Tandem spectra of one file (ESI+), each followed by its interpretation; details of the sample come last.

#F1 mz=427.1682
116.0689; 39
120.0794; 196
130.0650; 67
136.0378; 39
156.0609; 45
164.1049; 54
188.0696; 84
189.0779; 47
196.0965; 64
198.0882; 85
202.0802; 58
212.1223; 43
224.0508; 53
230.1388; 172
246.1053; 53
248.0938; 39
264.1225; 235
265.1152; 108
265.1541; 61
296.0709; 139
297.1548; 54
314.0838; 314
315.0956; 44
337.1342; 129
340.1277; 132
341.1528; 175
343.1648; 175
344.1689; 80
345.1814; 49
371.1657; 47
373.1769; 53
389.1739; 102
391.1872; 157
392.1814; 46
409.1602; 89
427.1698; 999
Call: Mass differences fit C6H10O5 to 265.1152. Fragments with one fitting formula: 130.0650 C9H8N+, 120.0794 C8H10N+, 116.0689 C5H10NO2+. Commonly read as 130.0650 (indole methylene), 120.0794 (phenylalanine immonium), though other structures fit. No formula scored well. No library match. Elutes at 103 s.

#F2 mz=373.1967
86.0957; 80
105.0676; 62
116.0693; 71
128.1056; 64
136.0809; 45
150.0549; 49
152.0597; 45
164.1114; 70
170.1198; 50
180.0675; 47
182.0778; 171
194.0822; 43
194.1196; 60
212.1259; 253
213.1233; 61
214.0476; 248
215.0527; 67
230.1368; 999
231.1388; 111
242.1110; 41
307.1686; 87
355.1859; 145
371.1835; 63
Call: Ion C17H29N2O7+, likely [M+H]+ of C17H28N2O7; structure open. This scan alone may not settle the call. (p = 0.77). Elutes at 64 s.
Peaks:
m/z 355.1859 C17H27N2O6+
m/z 230.1368 C11H20NO4+
m/z 212.1259 C11H18NO3+
m/z 128.1056 C7H14NO+
m/z 116.0693 C5H10NO2+
m/z 86.0957 C5H12N+

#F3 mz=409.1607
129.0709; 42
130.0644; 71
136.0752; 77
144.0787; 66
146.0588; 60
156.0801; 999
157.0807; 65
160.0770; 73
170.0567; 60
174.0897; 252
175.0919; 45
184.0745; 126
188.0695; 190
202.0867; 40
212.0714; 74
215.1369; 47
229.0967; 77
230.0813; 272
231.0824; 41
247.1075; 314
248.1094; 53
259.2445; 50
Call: Mass differences fit C6H10O5 to 247.1075. Fragments with one fitting formula: 156.0801 C11H10N+, 136.0752 C8H10NO+, 130.0644 C9H8N+. No formula scored well. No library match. Elutes at 103 s.

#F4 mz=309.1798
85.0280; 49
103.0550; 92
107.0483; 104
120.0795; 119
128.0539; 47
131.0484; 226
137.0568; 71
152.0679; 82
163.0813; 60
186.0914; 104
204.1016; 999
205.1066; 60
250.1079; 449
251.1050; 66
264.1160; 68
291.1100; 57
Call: Tentative composition C16H25N2O4+. The call may need more than this one scan. (p = 0.59). Elutes at 102 s.
Candidates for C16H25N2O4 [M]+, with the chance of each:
C[N+](C)(C)CC(O)CC(=O)NC(Cc1ccccc1)C(=O)O (in silico) 12%
other 88%
Peaks:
m/z 204.1016 C12H14NO2+
m/z 131.0484 C9H7O+
m/z 120.0795 C8H10N+
m/z 107.0483 C7H7O+
m/z 85.0280 C4H5O2+

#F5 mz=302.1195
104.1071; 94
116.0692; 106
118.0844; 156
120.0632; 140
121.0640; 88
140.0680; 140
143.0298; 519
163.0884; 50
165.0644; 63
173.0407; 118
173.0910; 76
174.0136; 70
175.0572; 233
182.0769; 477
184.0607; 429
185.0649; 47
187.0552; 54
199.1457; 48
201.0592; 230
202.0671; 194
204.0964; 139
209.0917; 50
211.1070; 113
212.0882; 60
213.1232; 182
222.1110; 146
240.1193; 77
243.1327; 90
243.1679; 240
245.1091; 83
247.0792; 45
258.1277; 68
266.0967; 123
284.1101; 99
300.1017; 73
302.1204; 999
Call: Ion C11H21NNaO7+, likely [M+Na]+ of C11H21NO7; structure open. This scan alone may not settle the call. (p = 0.89). Elutes at 17 s.
Candidates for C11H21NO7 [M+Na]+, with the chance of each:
CC(C)C(NC(C=O)C(O)C(O)C(O)CO)C(=O)O 15%
other 85%
Peaks:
m/z 302.1204 C11H21NNaO7+ (precursor)
m/z 284.1101 C11H19NNaO6+
m/z 258.1277 C10H21NNaO5+
m/z 247.0792 C10H15O7+
m/z 240.1193 C10H19NNaO4+
m/z 212.0882 C8H15NNaO4+
m/z 202.0671 C6H13NNaO5+
m/z 187.0552 C6H12NaO5+
m/z 182.0769 C7H13NNaO3+
m/z 175.0572 C5H12NaO5+
m/z 173.0407 C5H10NaO5+
m/z 143.0298 C4H8NaO4+
m/z 140.0680 C5H11NNaO2+
m/z 121.0640 C8H9O+
m/z 118.0844 C5H12NO2+
m/z 116.0692 C5H10NO2+
m/z 104.1071 C5H14NO+

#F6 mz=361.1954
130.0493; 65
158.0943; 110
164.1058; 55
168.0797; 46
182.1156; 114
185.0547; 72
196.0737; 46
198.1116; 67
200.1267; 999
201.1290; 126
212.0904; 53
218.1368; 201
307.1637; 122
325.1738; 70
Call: Ion C16H29N2O7+, likely [M+H]+ of C16H28N2O7; structure open. (p = 0.71). Elutes at 86 s.
Peaks:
m/z 325.1738 C16H25N2O5+
m/z 307.1637 C16H23N2O4+
m/z 218.1368 C10H20NO4+
m/z 212.0904 C10H14NO4+
m/z 200.1267 C10H18NO3+
m/z 198.1116 C10H16NO3+
m/z 196.0737 C13H10NO+
m/z 185.0547 C7H9N2O4+
m/z 182.1156 C10H16NO2+
m/z 168.0797 C12H10N+
m/z 164.1058 C10H14NO+
m/z 158.0943 C11H12N+
m/z 130.0493 C5H8NO3+

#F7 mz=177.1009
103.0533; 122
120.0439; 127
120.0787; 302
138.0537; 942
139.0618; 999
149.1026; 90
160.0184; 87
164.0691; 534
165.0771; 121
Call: Tentative composition C10H13N2O+. This ion alone may not settle the call. Some main peaks are unassigned, so the spectrum may be mixed. Elutes at 55 s.

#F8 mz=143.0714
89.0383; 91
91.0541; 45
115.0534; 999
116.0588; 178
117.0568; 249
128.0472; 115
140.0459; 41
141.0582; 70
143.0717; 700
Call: Fragments with one fitting formula: 115.0534 C9H7+, 89.0383 C7H5+. No formula scored well. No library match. Elutes at 115 s.

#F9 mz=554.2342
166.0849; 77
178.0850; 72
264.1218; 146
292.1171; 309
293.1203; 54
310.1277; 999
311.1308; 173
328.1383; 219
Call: Candidate ion formulas, none certain: C28H37NNaO9+ (score 0.26, explains 100%). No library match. Elutes at 35 s.

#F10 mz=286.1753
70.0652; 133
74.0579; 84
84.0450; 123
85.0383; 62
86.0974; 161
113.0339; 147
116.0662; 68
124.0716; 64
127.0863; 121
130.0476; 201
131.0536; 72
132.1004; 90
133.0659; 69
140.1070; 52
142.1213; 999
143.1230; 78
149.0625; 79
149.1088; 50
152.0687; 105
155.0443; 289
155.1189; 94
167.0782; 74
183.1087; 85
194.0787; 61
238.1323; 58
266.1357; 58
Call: Tentative composition C13H24N3O4+. The call may need more than this one scan. (p = 0.58). Elutes at 97 s.
Peaks:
m/z 194.0787 C10H12NO3+
m/z 155.0443 C6H7N2O3+
m/z 152.0687 C8H10NO2+
m/z 142.1213 C8H16NO+
m/z 132.1004 C6H14NO2+
m/z 127.0863 C6H11N2O+
m/z 113.0339 C4H5N2O2+
m/z 85.0383 C3H5N2O+
m/z 70.0652 C4H8N+

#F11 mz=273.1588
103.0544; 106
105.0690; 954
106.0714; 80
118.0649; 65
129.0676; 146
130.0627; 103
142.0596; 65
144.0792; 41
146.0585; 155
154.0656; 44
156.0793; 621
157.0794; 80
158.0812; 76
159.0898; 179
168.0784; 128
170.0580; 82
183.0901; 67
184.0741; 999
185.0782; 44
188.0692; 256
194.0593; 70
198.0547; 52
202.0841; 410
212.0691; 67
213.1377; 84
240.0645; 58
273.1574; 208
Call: Candidate ion formulas, none certain: C16H21N2O2+ (score 0.64, explains 73%). Top candidate: [M+H]+ of C16H20N2O2. Assuming C16H21N2O2+: main product ions: 213.1377 C14H17N2+, 202.0841 C12H12NO2+, 188.0692 C11H10NO2+, 184.0741 C12H10NO+, 183.0901 C12H11N2+, 170.0580 C11H8NO+, 168.0784 C12H10N+, 159.0898 C10H11N2+, 156.0793 C11H10N+, 146.0585 C9H8NO+, 144.0792 C10H10N+, 118.0649 C8H8N+, 105.0690 C8H9+, 103.0544 C8H7+. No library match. Elutes at 102 s.

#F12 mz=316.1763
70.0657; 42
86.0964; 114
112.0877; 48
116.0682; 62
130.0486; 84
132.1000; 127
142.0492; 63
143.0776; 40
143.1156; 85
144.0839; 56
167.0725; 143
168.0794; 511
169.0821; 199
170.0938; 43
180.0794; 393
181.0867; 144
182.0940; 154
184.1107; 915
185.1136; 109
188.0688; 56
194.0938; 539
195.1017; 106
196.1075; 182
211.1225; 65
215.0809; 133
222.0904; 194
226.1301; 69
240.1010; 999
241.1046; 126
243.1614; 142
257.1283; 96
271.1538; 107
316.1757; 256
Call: Reads as calcium adduct ion (CaC12H31NO4Na+). (p = 0.61). Elutes at 59 s.

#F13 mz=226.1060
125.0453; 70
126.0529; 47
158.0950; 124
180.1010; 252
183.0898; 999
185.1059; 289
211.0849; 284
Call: Ion formula C11H16NO4+; adduct and structure open. This scan alone may not settle the call. Elutes at 89 s.

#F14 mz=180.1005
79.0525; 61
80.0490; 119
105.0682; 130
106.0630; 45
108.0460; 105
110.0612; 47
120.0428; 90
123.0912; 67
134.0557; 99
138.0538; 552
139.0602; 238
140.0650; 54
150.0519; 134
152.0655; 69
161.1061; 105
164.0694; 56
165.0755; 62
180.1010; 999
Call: Tentative composition C10H14NO2+. This scan alone may not settle the call. (p = 0.58). Elutes at 82 s.
Candidates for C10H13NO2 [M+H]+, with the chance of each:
Methyl l-phenylalaninate, COC(=O)C(N)Cc1ccccc1 15%
other 85%
Peaks:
m/z 180.1010 C10H14NO2+ (precursor)
m/z 164.0694 C9H10NO2+
m/z 138.0538 C7H8NO2+
m/z 120.0428 C7H6NO+
m/z 105.0682 C8H9+
m/z 80.0490 C5H6N+
m/z 79.0525 C6H7+

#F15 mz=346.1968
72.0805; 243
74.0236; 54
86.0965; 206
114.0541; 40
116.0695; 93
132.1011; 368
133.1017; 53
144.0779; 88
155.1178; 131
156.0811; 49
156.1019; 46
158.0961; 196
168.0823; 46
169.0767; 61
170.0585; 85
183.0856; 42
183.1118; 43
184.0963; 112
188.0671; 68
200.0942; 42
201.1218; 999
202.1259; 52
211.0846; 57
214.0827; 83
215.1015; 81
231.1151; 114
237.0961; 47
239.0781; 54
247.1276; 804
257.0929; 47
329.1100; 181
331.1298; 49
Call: Tentative composition C15H28N3O6+. (p = 0.56). Elutes at 117 s.
Candidates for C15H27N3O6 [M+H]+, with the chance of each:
Val-Asp-Ile, CCC(C)C(NC(=O)C(CC(=O)O)NC(=O)C(N)C(C)C)C(=O)O 7%
Leu-Asp-Val, CC(C)CC(N)C(=O)NC(CC(=O)O)C(=O)NC(C(=O)O)C(C)C 7%
Val-Asp-Leu, CC(C)CC(NC(=O)C(CC(=O)O)NC(=O)C(N)C(C)C)C(=O)O 5%
Asp-Ile-Val, CCC(C)C(NC(=O)C(N)CC(=O)O)C(=O)NC(C(=O)O)C(C)C 5%
Val-Glu-Val, CC(C)C(N)C(=O)NC(CCC(=O)O)C(=O)NC(C(=O)O)C(C)C 4%
other 72%
Peaks:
m/z 247.1276 C10H19N2O5+
m/z 215.1015 C9H15N2O4+
m/z 201.1218 C9H17N2O3+
m/z 184.0963 C9H14NO3+
m/z 183.1118 C9H15N2O2+
m/z 183.0856 C6H15O6+
m/z 170.0585 C11H8NO+
m/z 158.0961 C11H12N+
m/z 155.1178 C8H15N2O+
m/z 132.1011 C6H14NO2+
m/z 116.0695 C5H10NO2+
m/z 114.0541 C5H8NO2+
m/z 86.0965 C5H12N+
m/z 74.0236 C2H4NO2+
m/z 72.0805 C4H10N+

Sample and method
Source given for the study: food metagenome
MS platform: maXis
Sample metadata: method: C18 reverse phase UHPLC, ESI positive, Bruker maXis impact HD; extract: ethanol-water (9:1); setting: liquid; food category: food_source_plant; material: Soy_sauce
Title: GFOP - Food - Beverage - Data set 1
